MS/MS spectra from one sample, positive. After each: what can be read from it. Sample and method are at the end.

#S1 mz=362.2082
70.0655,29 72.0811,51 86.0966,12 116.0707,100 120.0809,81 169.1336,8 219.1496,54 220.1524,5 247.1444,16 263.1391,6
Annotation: [M+H]+ of C19H27N3O4; a weak lead is Val-Phe-Pro, CC(C)C(N)C(=O)NC(Cc1ccccc1)C(=O)N1CCCC1C(=O)O or something close to it. RT = 118 s.
Peak assignments: 70.0655 = C4H8N+; 72.0811 = C4H10N+; 86.0966 = C5H12N+; 116.0707 = C5H10NO2+; 120.0809 = C8H10N+; 169.1336 = C9H17N2O+; 219.1496 = C13H19N2O+; 247.1444 = C14H19N2O2+; 263.1391 = C14H19N2O3+ loss of C5H9NO
Chance of each structure for C19H27N3O4 [M+H]+: Val-Phe-Pro, CC(C)C(N)C(=O)NC(Cc1ccccc1)C(=O)N1CCCC1C(=O)O 43%; something else 57%

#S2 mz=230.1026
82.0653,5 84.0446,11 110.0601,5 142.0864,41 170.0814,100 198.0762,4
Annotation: Tentatively COC(=O)C(C)N1C(=O)CCC1C(=O)OC (C10H15NO5, [M+H]+). Class: Carboxylic acids and derivatives. RT = 116 s.
Peak assignments: 82.0653 = C5H8N+; 84.0446 = C4H6NO+; 110.0601 = C6H8NO+; 142.0864 = C7H12NO2+ loss of C3H4O3; 170.0814 = C8H12NO3+ loss of C2H4O2; 198.0762 = C9H12NO4+ loss of CH4O
Chance of each structure for C10H15NO5 [M+H]+: COC(=O)C(C)N1C(=O)CCC1C(=O)OC 67%; something else 33%

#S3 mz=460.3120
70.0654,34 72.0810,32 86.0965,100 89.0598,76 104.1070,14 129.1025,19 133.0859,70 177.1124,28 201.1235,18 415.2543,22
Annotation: Ion formula probably C20H46NO10+. Class: Organooxygen compounds. RT = 114 s.
Peak assignments: 89.0598 = C4H9O2+; 133.0859 = C6H13O3+; 177.1124 = C8H17O4+; 415.2543 = C18H39O10+ loss of C2H7N

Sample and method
Source given for the study: environmental samples
Mass spectrometer: Q Exactive
Preparation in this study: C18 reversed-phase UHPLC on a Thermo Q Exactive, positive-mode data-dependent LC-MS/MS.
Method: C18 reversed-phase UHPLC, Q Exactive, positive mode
Project: EMP 500 Metabolomics
Keywords: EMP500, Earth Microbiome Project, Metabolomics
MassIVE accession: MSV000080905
